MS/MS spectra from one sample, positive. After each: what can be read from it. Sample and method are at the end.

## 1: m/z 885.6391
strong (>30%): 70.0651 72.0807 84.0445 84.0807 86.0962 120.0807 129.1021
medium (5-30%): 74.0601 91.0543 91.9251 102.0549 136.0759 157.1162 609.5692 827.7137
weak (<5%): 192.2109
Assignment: Small ions: 136.0759 C8H10NO+, 129.1021 C6H13N2O+, 120.0807 C8H10N+, 102.0549 C4H8NO2+, 91.0543 C7H7+, 86.0962 C5H12N+, 84.0807 C5H10N+, 84.0445 C4H6NO+, 74.0601 C3H8NO+, 72.0807 C4H10N+, 70.0651 C4H8N+. Possible markers: 136.0759 (tyrosine immonium), 120.0807 (phenylalanine immonium), 86.0962 (leucine or isoleucine immonium). Formula: undetermined. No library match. RT 9.2 min.

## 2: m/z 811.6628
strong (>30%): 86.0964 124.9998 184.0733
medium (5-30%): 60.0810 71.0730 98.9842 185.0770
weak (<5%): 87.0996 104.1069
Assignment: Likely the lipid SM 42:3;O2 (C47H91N2O6P, [M+H]+). Estimated probability 0.78. RT 13.0 min.
Peak assignments: 184.0733: C5H15NO4P+ | 124.9998: C2H6O4P+ | 98.9842: H4O4P+ | 86.0964: C5H12N+ | 60.0810: C3H10N+

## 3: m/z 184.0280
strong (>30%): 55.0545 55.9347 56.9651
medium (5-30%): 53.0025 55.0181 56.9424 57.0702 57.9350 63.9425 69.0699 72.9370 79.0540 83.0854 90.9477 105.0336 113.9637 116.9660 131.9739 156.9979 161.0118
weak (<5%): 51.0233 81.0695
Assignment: Small ions: 79.0540 C6H7+, 55.0545 C4H7+, 55.0181 C3H3O+. Formula: undetermined. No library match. RT 2.3 min.

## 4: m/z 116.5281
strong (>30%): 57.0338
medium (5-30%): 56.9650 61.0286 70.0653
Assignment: Formula: undetermined. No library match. RT 1.9 min.

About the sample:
Source: Homo sapiens
Mass spectrometer: Q Exactive
Clinical group: first episode psychosis
Material: plasma
Data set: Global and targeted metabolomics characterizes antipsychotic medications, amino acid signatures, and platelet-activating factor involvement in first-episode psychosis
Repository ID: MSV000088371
